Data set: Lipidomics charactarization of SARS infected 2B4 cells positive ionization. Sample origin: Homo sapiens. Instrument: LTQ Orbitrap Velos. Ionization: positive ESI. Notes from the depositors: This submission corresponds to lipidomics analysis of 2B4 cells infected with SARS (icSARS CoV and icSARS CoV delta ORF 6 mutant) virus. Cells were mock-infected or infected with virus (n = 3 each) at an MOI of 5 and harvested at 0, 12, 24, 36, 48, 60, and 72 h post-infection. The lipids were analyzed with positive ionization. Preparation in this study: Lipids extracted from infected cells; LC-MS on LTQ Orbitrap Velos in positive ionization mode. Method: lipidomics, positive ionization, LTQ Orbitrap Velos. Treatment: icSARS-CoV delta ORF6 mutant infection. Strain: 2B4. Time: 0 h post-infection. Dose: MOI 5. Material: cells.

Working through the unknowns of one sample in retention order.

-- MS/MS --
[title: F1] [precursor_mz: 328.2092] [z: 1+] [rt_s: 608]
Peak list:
mz=139.0381 | ab=31 | assignment=C7H7O3+ (loss of C10H23NO2)
mz=149.0947 | ab=7 | assignment=C10H13O+ (loss of C7H17NO4)
mz=181.0482 | ab=100
mz=191.1050 | ab=4
mz=199.0587 | ab=84 | assignment=C9H11O5+ (loss of C8H19N)
mz=209.1156 | ab=26 | assignment=C12H17O3+ (loss of C5H13NO2)
mz=265.1781 | ab=10 | assignment=C16H25O3+ (loss of CH5NO2)
mz=310.1866 | ab=6
Result: Ion C17H30NO5+, likely [M+NH4]+ of C17H26O5; structure open.

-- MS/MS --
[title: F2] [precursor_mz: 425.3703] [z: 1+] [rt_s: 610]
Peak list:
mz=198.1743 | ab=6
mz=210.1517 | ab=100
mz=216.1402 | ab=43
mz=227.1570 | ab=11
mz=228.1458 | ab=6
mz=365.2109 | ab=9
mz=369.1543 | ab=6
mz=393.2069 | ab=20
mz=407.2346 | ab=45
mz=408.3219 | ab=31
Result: Tentative composition C25H49N2O3+. A better scan would help confirm this. Some main peaks are unassigned, so the spectrum may be mixed.

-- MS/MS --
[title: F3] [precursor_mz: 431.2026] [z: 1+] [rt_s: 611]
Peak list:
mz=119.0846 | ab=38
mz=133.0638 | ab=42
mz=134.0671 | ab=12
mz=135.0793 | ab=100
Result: Small ions: 135.0793 C9H11O+, 119.0846 C9H11+. Formula: undetermined. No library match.

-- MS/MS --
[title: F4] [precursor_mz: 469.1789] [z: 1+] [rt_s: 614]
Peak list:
mz=133.0638 | ab=71 | assignment=C9H9O+
mz=169.0459 | ab=6 | assignment=C6H10NaO4+
mz=279.1205 | ab=4 | assignment=C15H19O5+ (loss of C9H11NaO3)
mz=297.1307 | ab=4 | assignment=C15H21O6+ (loss of C9H9NaO2)
mz=319.1126 | ab=79 | assignment=C15H20NaO6+ (loss of C9H10O2)
mz=321.1281 | ab=5 | assignment=C15H22NaO6+ (loss of C9H8O2)
mz=469.1803 | ab=100 | assignment=C24H30NaO8+ (precursor)
Result: Ion C24H30NaO8+, likely [M+Na]+ of C24H30O8; structure open.

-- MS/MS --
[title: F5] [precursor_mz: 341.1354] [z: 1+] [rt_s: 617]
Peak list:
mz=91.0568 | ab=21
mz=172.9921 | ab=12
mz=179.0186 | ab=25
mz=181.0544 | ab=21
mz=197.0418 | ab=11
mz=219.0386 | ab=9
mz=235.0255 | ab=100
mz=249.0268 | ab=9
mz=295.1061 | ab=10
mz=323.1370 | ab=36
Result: Tentative composition C20H21O5+. Some main peaks are unassigned, so the spectrum may be mixed.

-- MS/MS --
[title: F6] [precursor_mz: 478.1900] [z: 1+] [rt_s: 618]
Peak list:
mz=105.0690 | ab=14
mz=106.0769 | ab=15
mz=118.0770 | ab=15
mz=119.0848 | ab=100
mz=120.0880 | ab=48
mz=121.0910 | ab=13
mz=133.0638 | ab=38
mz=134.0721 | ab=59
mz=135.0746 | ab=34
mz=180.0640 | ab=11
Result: Small ions: 119.0848 C9H11+, 105.0690 C8H9+. Formula: undetermined. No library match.

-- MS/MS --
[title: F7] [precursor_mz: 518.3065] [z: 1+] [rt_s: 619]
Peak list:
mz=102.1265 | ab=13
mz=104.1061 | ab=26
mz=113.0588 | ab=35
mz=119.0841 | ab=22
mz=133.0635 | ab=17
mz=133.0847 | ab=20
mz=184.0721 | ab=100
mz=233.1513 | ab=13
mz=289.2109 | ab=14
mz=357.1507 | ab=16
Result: Small ions: 133.0847 C6H13O3+, 119.0841 C9H11+, 113.0588 C6H9O2+, 104.1061 C5H14NO+, 102.1265 C6H16N+. Possible markers: 133.0847 (polyethylene glycol unit), 104.1061 (choline). Formula: undetermined. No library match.

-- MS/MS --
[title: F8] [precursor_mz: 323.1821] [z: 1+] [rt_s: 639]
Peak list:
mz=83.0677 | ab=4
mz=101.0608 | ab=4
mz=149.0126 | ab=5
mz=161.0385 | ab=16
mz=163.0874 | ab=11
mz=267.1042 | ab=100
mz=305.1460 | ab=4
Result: Tentative composition C18H27O5+. A better scan would help confirm this. Some main peaks are unassigned, so the spectrum may be mixed.

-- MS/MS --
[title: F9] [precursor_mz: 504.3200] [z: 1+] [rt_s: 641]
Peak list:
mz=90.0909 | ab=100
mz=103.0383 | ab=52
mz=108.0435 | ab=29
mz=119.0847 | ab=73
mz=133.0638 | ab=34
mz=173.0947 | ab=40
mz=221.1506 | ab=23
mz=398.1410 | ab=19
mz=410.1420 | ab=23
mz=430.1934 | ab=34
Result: Small ions: 119.0847 C9H11+, 108.0435 C6H6NO+, 103.0383 C4H7O3+, 90.0909 C4H12NO+. Formula: undetermined. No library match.

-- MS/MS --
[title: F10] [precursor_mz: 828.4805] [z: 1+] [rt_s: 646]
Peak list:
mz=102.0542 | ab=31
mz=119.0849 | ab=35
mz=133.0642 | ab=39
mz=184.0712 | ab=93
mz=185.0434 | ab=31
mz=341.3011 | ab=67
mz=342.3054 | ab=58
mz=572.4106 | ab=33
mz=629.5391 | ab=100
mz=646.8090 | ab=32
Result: Small ions: 119.0849 C9H11+, 102.0542 C4H8NO2+. Formula: undetermined. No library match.

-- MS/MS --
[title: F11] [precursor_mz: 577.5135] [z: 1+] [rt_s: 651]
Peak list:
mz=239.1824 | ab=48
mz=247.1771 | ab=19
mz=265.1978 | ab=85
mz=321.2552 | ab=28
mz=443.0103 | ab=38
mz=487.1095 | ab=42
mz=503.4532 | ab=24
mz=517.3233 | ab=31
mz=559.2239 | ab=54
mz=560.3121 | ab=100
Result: The ion is C37H69O4+. A better scan would help confirm this.

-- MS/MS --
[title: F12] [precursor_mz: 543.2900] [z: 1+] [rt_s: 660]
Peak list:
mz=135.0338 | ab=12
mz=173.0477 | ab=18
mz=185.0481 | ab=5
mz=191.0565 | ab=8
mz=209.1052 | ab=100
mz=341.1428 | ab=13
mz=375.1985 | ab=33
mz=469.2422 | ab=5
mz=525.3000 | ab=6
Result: Tentative composition C31H43O8+. A better scan would help confirm this. Some main peaks are unassigned, so the spectrum may be mixed.

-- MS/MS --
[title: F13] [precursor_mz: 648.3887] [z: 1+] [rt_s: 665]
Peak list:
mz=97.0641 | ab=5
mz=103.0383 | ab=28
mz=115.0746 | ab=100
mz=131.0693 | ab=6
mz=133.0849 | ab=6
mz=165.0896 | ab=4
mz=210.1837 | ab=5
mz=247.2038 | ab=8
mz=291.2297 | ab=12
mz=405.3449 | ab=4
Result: Small ions: 133.0849 C6H13O3+, 131.0693 C6H11O3+, 115.0746 C6H11O2+, 103.0383 C4H7O3+. Formula candidates: C32H58NO12+ (score 0.28, explains 93%). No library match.

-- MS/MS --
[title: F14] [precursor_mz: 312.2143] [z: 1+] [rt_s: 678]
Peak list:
mz=123.0429 | ab=14 | assignment=C7H7O2+ (loss of C10H23NO2)
mz=165.0533 | ab=100 | assignment=C9H9O3+ (loss of C8H21NO)
mz=165.1264 | ab=6 | assignment=C11H17O+ (loss of C6H13NO3)
mz=183.0638 | ab=41 | assignment=C9H11O4+ (loss of C8H19N)
mz=237.1078 | ab=5
mz=238.1126 | ab=6
mz=249.1838 | ab=10 | assignment=C16H25O2+ (loss of CH5NO2)
mz=267.1937 | ab=31 | assignment=C16H27O3+ (loss of CH3NO)
mz=277.1794 | ab=6
mz=284.2193 | ab=6 | assignment=C16H30NO3+ (loss of CO)
Result: Ion C17H30NO4+, likely [M+NH4]+ of C17H26O4; structure open.

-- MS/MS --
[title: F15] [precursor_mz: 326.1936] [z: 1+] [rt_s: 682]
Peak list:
mz=97.0641 | ab=23 | assignment=C6H9O+
mz=133.0638 | ab=26 | assignment=C9H9O+ (loss of C8H19NO4)
mz=134.0670 | ab=24
mz=137.0951 | ab=24 | assignment=C9H13O+ (loss of C8H15NO4)
mz=165.0891 | ab=24 | assignment=C10H13O2+ (loss of C7H15NO3)
mz=179.1052 | ab=39 | assignment=C11H15O2+ (loss of C6H13NO3)
mz=207.0999 | ab=30 | assignment=C12H15O3+ (loss of C5H13NO2)
mz=235.0948 | ab=100
mz=307.1676 | ab=26
mz=308.1702 | ab=41
Result: The ion is C17H28NO5+. A better scan would help confirm this.

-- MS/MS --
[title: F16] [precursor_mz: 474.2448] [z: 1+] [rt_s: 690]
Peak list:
mz=119.0846 | ab=16 | assignment=C9H11+
mz=133.0637 | ab=100 | assignment=C9H9O+
mz=148.0509 | ab=7
mz=150.0664 | ab=11 | assignment=C9H10O2+•
mz=151.0741 | ab=19 | assignment=C9H11O2+
mz=193.0847 | ab=5 | assignment=C11H13O3+
Result: Tentative composition C26H36NO7+. A better scan would help confirm this.

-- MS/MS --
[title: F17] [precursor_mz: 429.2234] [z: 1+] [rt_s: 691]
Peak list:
mz=119.0847 | ab=50 | assignment=C9H11+
mz=133.0639 | ab=38 | assignment=C9H9O+
mz=133.1001 | ab=100 | assignment=C10H13+
mz=319.2218 | ab=5
mz=355.1979 | ab=5
Result: Tentative composition C25H33O6+.

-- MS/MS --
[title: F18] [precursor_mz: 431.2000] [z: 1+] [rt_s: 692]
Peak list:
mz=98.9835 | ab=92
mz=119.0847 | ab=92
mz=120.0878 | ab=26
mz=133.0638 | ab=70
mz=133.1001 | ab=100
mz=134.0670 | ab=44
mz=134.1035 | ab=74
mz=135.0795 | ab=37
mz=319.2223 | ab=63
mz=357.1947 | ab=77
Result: Tentative composition C22H32NaO7+. A better scan would help confirm this.

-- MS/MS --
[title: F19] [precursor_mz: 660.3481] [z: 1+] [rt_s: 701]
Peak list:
mz=107.0489 | ab=5 | assignment=C7H7O+
mz=135.0793 | ab=100 | assignment=C9H11O+
mz=173.0948 | ab=49 | assignment=C12H13O+
mz=191.1051 | ab=79 | assignment=C12H15O2+ (piece *C(C)(C)c1ccc(OCC2CO2)cc1)
mz=209.1156 | ab=83 | assignment=C12H17O3+ (piece *C(C)(C)c1ccc(OCC(O)CO)cc1)
mz=325.1768 | ab=30 | assignment=C21H25O3+
mz=475.2433 | ab=28 | assignment=C30H35O5+ (loss of C9H15NO3)
mz=493.2553 | ab=26 | assignment=C30H37O6+ (loss of C9H13NO2)
Result: Likely CC(C)(c1ccc(OCC(O)CO)cc1)c1ccc(OCC(O)COc2ccc(C(C)(C)c3ccc(OCC4CO4)cc3)cc2)cc1 (C39H46O8, [M+NH4]+). Class: Benzene and substituted derivatives.
Structure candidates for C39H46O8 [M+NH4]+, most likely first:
CC(C)(c1ccc(OCC(O)CO)cc1)c1ccc(OCC(O)COc2ccc(C(C)(C)c3ccc(OCC4CO4)cc3)cc2)cc1 0.77
other 0.23

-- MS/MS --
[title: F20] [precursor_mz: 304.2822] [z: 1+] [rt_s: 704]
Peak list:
mz=97.1007 | ab=1 | assignment=C7H13+
mz=106.0856 | ab=10 | assignment=C4H12NO2+ (loss of C13H26O)
mz=111.1160 | ab=1 | assignment=C8H15+ (loss of C9H23NO3)
mz=118.0856 | ab=3 | assignment=C5H12NO2+ (loss of C12H26O)
mz=120.0648 | ab=2 | assignment=C4H10NO3+ (loss of C13H28)
mz=122.0804 | ab=5 | assignment=C4H12NO3+ (loss of C13H26)
mz=256.2618 | ab=4 | assignment=C16H34NO+ (loss of CH4O2)
mz=257.2650 | ab=1
mz=286.2722 | ab=16 | assignment=C17H36NO2+ (loss of H2O)
mz=304.2826 | ab=100 | assignment=C17H38NO3+ (precursor)
Result: Tentatively N,N-bis(2-hydroxyethyl)tridecan-1-amine oxide, CCCCCCCCCCCCC[N+]([O-])(CCO)CCO or a related isomer (C17H37NO3, [M+H]+).
Structure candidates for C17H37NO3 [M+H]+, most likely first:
N,N-bis(2-hydroxyethyl)tridecan-1-amine oxide, CCCCCCCCCCCCC[N+]([O-])(CCO)CCO 0.68
other 0.32

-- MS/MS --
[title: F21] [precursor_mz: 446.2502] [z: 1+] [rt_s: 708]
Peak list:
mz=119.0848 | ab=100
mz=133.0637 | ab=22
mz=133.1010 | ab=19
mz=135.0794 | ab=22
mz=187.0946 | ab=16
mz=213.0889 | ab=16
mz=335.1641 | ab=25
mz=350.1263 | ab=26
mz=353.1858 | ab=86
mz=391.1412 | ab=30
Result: Tentative composition C25H36NO6+. A better scan would help confirm this.

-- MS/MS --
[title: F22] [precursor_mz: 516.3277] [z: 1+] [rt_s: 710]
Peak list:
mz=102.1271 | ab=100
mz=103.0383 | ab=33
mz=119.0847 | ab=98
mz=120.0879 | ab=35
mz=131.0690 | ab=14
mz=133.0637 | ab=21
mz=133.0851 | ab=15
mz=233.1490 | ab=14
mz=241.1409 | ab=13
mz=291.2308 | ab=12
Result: Small ions: 133.0851 C6H13O3+, 131.0690 C6H11O3+, 119.0847 C9H11+, 103.0383 C4H7O3+, 102.1271 C6H16N+. Possible markers: 133.0851 (polyethylene glycol unit). Formula: undetermined. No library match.

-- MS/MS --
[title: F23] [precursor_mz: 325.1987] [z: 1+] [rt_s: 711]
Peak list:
mz=91.0537 | ab=17 | assignment=C7H7+
mz=123.0433 | ab=6 | assignment=C7H7O2+
mz=133.1003 | ab=12 | assignment=C10H13+ (loss of C8H16O5)
mz=209.1158 | ab=42 | assignment=C12H17O3+ (loss of C6H12O2)
mz=233.1394 | ab=12
mz=237.1104 | ab=100 | assignment=C13H17O4+ (loss of C5H12O)
mz=269.1370 | ab=15 | assignment=C14H21O5+ (loss of C4H8)
mz=293.1726 | ab=6 | assignment=C17H25O4+ (loss of CH4O)
mz=307.1674 | ab=9
mz=325.1992 | ab=28 | assignment=C18H29O5+ (precursor)
Result: Tentative composition C18H29O5+. A better scan would help confirm this.

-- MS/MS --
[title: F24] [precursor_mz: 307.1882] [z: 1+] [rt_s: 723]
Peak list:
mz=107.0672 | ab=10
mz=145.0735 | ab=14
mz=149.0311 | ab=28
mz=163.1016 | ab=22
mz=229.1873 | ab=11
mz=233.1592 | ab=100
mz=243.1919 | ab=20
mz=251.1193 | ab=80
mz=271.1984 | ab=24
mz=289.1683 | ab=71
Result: The ion is C18H27O4+. A better scan would help confirm this. Some main peaks are unassigned, so the spectrum may be mixed.

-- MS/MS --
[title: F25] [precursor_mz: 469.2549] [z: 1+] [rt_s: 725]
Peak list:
mz=111.0433 | ab=7 | assignment=C6H7O2+
mz=119.0847 | ab=21 | assignment=C9H11+
mz=133.0639 | ab=8 | assignment=C9H9O+
mz=135.0794 | ab=100 | assignment=C9H11O+
mz=226.1786 | ab=11
mz=267.1359 | ab=61 | assignment=C18H19O2+
mz=321.1282 | ab=18
Result: Tentative composition C28H37O6+. A better scan would help confirm this.

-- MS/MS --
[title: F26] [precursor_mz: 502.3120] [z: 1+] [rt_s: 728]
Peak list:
mz=102.1271 | ab=19 | assignment=C6H16N+
mz=107.0487 | ab=31 | assignment=C7H7O+
mz=119.0848 | ab=87 | assignment=C9H11+
mz=121.0276 | ab=100 | assignment=C7H5O2+
mz=133.0849 | ab=46
mz=221.1159 | ab=34 | assignment=C13H17O3+
mz=221.1493 | ab=27
mz=233.1509 | ab=20 | assignment=C15H21O2+
mz=234.1535 | ab=18
mz=409.1039 | ab=58
Result: Tentative composition C29H44NO6+.

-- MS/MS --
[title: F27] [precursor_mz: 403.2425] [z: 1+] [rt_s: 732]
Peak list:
mz=333.2372 | ab=100 | assignment=C19H34NaO3+ (loss of C3H2O2)
mz=403.2423 | ab=81 | assignment=C22H36NaO5+ (precursor)
Result: Tentative composition C22H36NaO5+. Another ion of the same compound would help confirm this.

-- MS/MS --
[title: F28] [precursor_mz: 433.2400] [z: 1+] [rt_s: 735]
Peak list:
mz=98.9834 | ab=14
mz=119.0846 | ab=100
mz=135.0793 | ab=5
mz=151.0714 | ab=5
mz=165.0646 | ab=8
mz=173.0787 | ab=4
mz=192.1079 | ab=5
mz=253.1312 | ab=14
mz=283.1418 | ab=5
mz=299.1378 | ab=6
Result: Small ions: 135.0793 C9H11O+, 119.0846 C9H11+. Formula: undetermined. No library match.

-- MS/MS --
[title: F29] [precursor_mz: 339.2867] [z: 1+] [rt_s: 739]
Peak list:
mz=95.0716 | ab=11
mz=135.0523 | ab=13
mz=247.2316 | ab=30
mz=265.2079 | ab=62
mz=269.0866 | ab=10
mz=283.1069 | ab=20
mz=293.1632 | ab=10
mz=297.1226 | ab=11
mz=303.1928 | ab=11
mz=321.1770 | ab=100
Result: The ion is C21H39O3+. A better scan would help confirm this. Some main peaks are unassigned, so the spectrum may be mixed.

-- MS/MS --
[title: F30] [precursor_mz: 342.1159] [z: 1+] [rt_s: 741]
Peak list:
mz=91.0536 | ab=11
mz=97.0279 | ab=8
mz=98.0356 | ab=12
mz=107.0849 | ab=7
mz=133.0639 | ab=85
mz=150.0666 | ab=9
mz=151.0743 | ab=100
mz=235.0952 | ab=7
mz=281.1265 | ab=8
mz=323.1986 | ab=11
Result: Formula candidates: C15H20NO8+ (score 0.69, explains 70%). Under C15H20NO8+: fragments: 235.0952 C13H15O4+, 151.0743 C9H11O2+, 133.0639 C9H9O+, 107.0849 C8H11+, 97.0279 C5H5O2+, 91.0536 C7H7+. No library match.
